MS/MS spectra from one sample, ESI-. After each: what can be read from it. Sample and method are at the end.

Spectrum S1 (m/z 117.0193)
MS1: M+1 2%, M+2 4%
59.0136 146 C2H3O2- acetate or sugar cross-ring ion
71.0503 87
73.0296 999 C3H5O2-
74.0249 67
75.0089 85 C2H3O3-
99.0088 73 C4H3O3-
117.0193 272 C4H5O4- (precursor)
What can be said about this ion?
[M-H]- of C4H6O4, probably Succinic acid, O=C(O)CCC(=O)O. (p = 0.78). Eluted at 509 s. Collision energy 40.
Candidates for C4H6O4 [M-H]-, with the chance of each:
  Succinic acid, O=C(O)CCC(=O)O, p=78%
  other, p=22%

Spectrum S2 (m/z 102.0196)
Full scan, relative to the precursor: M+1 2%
57.0343 145
58.0296 175 C2H4NO-
59.0136 340 C2H3O2-
74.0247 304 C2H4NO2-
102.0196 999 C3H4NO3- (precursor)
Which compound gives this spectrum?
Tentatively N-formylglycine, O=CNCC(=O)O (C3H5NO3, [M-H]-). (p = 0.69). Eluted at 510 s. Collision energy 40.
Candidates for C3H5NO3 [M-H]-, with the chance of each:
  N-formylglycine, O=CNCC(=O)O, p=69%
  other, p=31%

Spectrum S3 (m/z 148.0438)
59.0136 107 C2H3O2-
70.0299 831 C3H4NO-
72.0455 222 C3H6NO-
86.0252 184 C3H4NO2-
88.0406 151 C3H6NO2-
100.0404 133 C4H6NO2-
112.8770 37
120.0667 999
130.0508 163
148.0439 69 C5H10NO2S- (precursor)
Which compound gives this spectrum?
The ion is C5H10NO2S-. (p = 0.94) The spectrum may be mixed. Eluted at 510 s. Collision energy 40.

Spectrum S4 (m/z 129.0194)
84.0821 213
85.0299 999 C4H5O2-
109.0349 185
Which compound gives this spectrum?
Likely formula C5H6O4 ([M-H]-, ion C5H5O4-). (p = 0.78) The spectrum may be mixed. Eluted at 516 s. Collision energy 40.
Candidates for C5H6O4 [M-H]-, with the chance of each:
  Itaconic acid, C=C(CC(=O)O)C(=O)O, p=36%
  Citraconic acid, CC(=CC(=O)O)C(=O)O, p=7%
  other, p=57%

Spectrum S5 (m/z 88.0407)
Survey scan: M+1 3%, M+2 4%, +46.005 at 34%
59.0136 36 C2H3O2-
63.9757 14
71.0140 177 C3H3O2-
88.0407 999 C3H6NO2- (precursor)
What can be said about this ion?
Likely formula C3H7NO2 ([M-H]-, ion C3H6NO2-). (p = 0.87). Eluted at 518 s. Collision energy 40.

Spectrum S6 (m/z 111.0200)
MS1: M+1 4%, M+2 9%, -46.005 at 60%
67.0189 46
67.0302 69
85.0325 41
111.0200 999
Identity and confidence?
The ion is C4H3N2O2-. Eluted at 520 s. Collision energy 40.

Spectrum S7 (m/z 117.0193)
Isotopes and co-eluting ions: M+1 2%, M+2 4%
59.0137 105 C2H3O2- acetate or sugar cross-ring ion
71.0503 71
73.0296 999 C3H5O2-
74.0248 51
75.0089 65 C2H3O3-
99.0087 79 C4H3O3-
117.0193 267 C4H5O4- (precursor)
What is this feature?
[M-H]- of C4H6O4, probably Succinic acid, O=C(O)CCC(=O)O. (p = 0.78). Eluted at 521 s. Collision energy 40.
Candidates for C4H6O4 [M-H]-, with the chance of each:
  Succinic acid, O=C(O)CCC(=O)O, p=78%
  other, p=22%

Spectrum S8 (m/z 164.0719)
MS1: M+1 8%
67.9318 33
72.0091 311 C2H2NO2-
91.0551 41 C7H7- (*Cc1ccccc1)
103.0555 318 C8H7-
121.0297 43 C7H5O2-
128.0358 59
147.0454 999 C9H7O2-
164.0717 362 C9H10NO2- (precursor)
Which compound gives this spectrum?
[M-H]- of C9H11NO2, probably Phenylalanine, NC(Cc1ccccc1)C(=O)O. (p = 0.74). Eluted at 527 s. Collision energy 40.
Candidates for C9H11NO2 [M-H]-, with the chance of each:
  Phenylalanine, NC(Cc1ccccc1)C(=O)O, p=74%
  other, p=26%

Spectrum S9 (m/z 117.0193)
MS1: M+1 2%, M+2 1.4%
59.0137 62 C2H3O2- acetate or sugar cross-ring ion
71.0502 33
73.0296 999 C3H5O2-
75.0088 30
99.0088 96 C4H3O3-
117.0193 300 C4H5O4- (precursor)
What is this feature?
[M-H]- of C4H6O4, probably Succinic acid, O=C(O)CCC(=O)O. (p = 0.78). Eluted at 533 s. Collision energy 40.
Candidates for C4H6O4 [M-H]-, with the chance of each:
  Succinic acid, O=C(O)CCC(=O)O, p=78%
  other, p=22%

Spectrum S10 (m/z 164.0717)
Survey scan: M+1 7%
65.9460 32
72.0092 315 C2H2NO2-
73.8753 37
91.0557 41 C7H7- (*Cc1ccccc1)
103.0554 222 C8H7-
128.0351 55
147.0453 999 C9H7O2-
159.9942 39
164.0719 236 C9H10NO2- (precursor)
Identity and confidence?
[M-H]- of C9H11NO2, probably Phenylalanine, NC(Cc1ccccc1)C(=O)O. (p = 0.74). Eluted at 539 s. Collision energy 40.
Candidates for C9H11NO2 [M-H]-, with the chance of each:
  Phenylalanine, NC(Cc1ccccc1)C(=O)O, p=74%
  other, p=26%

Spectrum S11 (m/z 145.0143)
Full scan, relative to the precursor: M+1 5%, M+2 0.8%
57.0344 246 C3H5O-
73.0297 122 C3H5O2-
83.0505 397
99.0162 89
101.0242 999 C4H5O3-
101.0604 488
127.0400 111
Identity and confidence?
Tentatively Alpha-ketoglutaric acid, O=C(O)CCC(=O)C(=O)O (C5H6O5, [M-H]-). (p = 0.65). Eluted at 540 s. Collision energy 40.
Candidates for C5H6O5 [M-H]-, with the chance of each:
  Alpha-ketoglutaric acid, O=C(O)CCC(=O)C(=O)O, p=65%
  Acetonedicarboxylic acid, O=C(O)CC(=O)CC(=O)O, p=9%
  other, p=26%

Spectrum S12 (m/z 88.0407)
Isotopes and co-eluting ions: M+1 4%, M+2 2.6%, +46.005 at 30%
59.0137 48 C2H3O2-
71.0139 177 C3H3O2-
88.0407 999 C3H6NO2- (precursor)
What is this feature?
[M-H]- of C3H7NO2; a weak lead is Alanine, CC(N)C(=O)O or something close to it. Likely class: Carboxylic acids and derivatives. (p = 0.53). Eluted at 542 s. Collision energy 40.
Candidates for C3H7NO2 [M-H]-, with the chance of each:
  Alanine, CC(N)C(=O)O, p=41%
  beta-Alanine, NCCC(=O)O, p=6%
  other, p=53%

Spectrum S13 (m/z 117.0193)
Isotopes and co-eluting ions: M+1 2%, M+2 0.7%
73.0296 999 C3H5O2-
99.0088 85 C4H3O3-
117.0193 289 C4H5O4- (precursor)
Annotation?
[M-H]- of C4H6O4, probably Succinic acid, O=C(O)CCC(=O)O. (p = 0.78). Eluted at 545 s. Collision energy 40.
Candidates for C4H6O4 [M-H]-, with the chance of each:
  Succinic acid, O=C(O)CCC(=O)O, p=78%
  other, p=22%

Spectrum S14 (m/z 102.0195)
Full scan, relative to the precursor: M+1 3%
57.0344 149
58.0297 131 C2H4NO-
59.0136 210 C2H3O2-
74.0249 304 C2H4NO2-
100.0034 70
102.0196 999 C3H4NO3- (precursor)
Best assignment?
Tentatively N-formylglycine, O=CNCC(=O)O (C3H5NO3, [M-H]-). Likely class: Carboxylic acids and derivatives. (p = 0.68). Eluted at 545 s. Collision energy 40.
Candidates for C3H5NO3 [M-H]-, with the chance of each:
  N-formylglycine, O=CNCC(=O)O, p=68%
  other, p=32%

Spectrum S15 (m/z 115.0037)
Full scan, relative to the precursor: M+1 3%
59.0136 152 C2H3O2-
65.0630 58
71.0139 999 C3H3O2-
71.0502 259
72.0456 118
73.0408 152
74.0249 427
87.0504 50
87.0566 108
98.0250 78
115.0036 191 C4H3O4- (precursor)
What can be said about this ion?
Tentatively Fumaric acid, O=C(O)C=CC(=O)O (C4H4O4, [M-H]-). (p = 0.51). Eluted at 547 s. Collision energy 40.
Candidates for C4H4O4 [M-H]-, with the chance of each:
  Fumaric acid, O=C(O)C=CC(=O)O, p=51%
  5,5-dihydroxyfuran-2-one, O=C1C=CC(O)(O)O1, p=8%
  3-hydroxy-4-oxobut-2-enoic acid, O=CC(O)=CC(=O)O, p=8%
  other, p=33%

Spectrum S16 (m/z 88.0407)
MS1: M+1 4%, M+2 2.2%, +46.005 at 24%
59.0137 29 C2H3O2-
62.0705 16
71.0138 173 C3H3O2-
72.9929 24
88.0407 999 C3H6NO2- (precursor)
Best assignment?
Likely formula C3H7NO2 ([M-H]-, ion C3H6NO2-). (p = 0.79). Eluted at 554 s. Collision energy 40.
Candidates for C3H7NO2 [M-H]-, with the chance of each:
  Alanine, CC(N)C(=O)O, p=21%
  beta-Alanine, NCCC(=O)O, p=7%
  other, p=72%

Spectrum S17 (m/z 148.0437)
70.0299 738 C3H4NO-
72.0455 250 C3H6NO-
86.0251 152 C3H4NO2-
88.0406 167 C3H6NO2-
100.0403 100 C4H6NO2-
103.0045 33
108.1452 33
120.0667 999
130.0510 132
141.8190 40
148.0434 46 C5H10NO2S- (precursor)
What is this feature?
The ion is C5H10NO2S-. Likely class: Carboxylic acids and derivatives. (p = 0.94) The spectrum may be mixed. Eluted at 554 s. Collision energy 40.

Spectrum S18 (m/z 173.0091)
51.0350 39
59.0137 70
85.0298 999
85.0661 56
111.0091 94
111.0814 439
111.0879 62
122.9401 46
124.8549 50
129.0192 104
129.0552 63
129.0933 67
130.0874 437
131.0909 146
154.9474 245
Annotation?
The ion is C6H5O6-. Some main peaks are unassigned, so the spectrum may be mixed. The spectrum may be mixed. Eluted at 556 s. Collision energy 40.

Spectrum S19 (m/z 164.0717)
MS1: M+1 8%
72.0092 258 C2H2NO2-
103.0554 338 C8H7-
147.0453 999 C9H7O2-
164.0716 327 C9H10NO2- (precursor)
Best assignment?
[M-H]- of C9H11NO2, probably Phenylalanine, NC(Cc1ccccc1)C(=O)O. (p = 0.74). Eluted at 563 s. Collision energy 40.
Candidates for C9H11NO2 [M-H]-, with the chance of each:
  Phenylalanine, NC(Cc1ccccc1)C(=O)O, p=74%
  other, p=26%

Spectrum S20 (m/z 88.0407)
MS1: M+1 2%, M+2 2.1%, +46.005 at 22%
59.0136 47 C2H3O2-
71.0139 134 C3H3O2-
88.0407 999 C3H6NO2- (precursor)
Best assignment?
[M-H]- of C3H7NO2; a weak lead is Alanine, CC(N)C(=O)O or something close to it. (p = 0.53). Eluted at 566 s. Collision energy 40.
Candidates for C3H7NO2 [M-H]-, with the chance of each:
  Alanine, CC(N)C(=O)O, p=41%
  beta-Alanine, NCCC(=O)O, p=6%
  other, p=53%

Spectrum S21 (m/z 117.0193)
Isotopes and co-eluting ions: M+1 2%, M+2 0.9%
59.0137 31
73.0296 999 C3H5O2-
99.0088 88 C4H3O3-
117.0193 274 C4H5O4- (precursor)
Which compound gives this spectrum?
[M-H]- of C4H6O4, probably Succinic acid, O=C(O)CCC(=O)O. (p = 0.78). Eluted at 569 s. Collision energy 40.
Candidates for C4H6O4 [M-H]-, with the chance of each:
  Succinic acid, O=C(O)CCC(=O)O, p=78%
  other, p=22%

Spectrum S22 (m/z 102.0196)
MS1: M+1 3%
50.9338 50
57.0342 149
58.0296 184 C2H4NO-
59.0136 219 C2H3O2-
72.0092 78 C2H2NO2-
73.0294 56
74.0248 321 C2H4NO2-
85.0299 95
100.0034 70
102.0197 999 C3H4NO3- (precursor)
Which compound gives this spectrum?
Tentatively N-formylglycine, O=CNCC(=O)O (C3H5NO3, [M-H]-). (p = 0.70). Eluted at 570 s. Collision energy 40.
Candidates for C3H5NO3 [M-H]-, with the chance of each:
  N-formylglycine, O=CNCC(=O)O, p=70%
  other, p=30%

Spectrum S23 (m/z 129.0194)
82.0664 232
84.0825 241
85.0298 999 C4H5O2-
88.0407 374
129.0196 337 C5H5O4- (precursor)
Which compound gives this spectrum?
Likely formula C5H6O4 ([M-H]-, ion C5H5O4-). (p = 0.85) The spectrum may be mixed. Eluted at 571 s. Collision energy 40.
Candidates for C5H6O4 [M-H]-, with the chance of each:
  Itaconic acid, C=C(CC(=O)O)C(=O)O, p=30%
  Citraconic acid, CC(=CC(=O)O)C(=O)O, p=3%
  other, p=67%

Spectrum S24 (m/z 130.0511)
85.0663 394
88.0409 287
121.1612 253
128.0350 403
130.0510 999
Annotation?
Best ion formula, uncertain: C5H8NO3-. This scan alone may not settle the call. The spectrum may be mixed. Eluted at 576 s. Collision energy 40.

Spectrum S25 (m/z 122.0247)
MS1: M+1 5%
78.0351 999 C5H4N-
122.0247 260 C6H4NO2- (precursor)
Best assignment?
Likely formula C6H5NO2 ([M-H]-, ion C6H4NO2-). This scan alone may not settle the call. (p = 0.91). Eluted at 576 s. Collision energy 40.
Candidates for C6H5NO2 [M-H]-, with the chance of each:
  nicotinic acid, O=C(O)c1cccnc1, p=30%
  Isonicotinic acid, O=C(O)c1ccncc1, p=7%
  other, p=63%

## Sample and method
Sample origin: Mus musculus
Mass spectrometer: Thermo Q Exactive Orbitrap
Material: T cells
Extract: 80% methanol
Run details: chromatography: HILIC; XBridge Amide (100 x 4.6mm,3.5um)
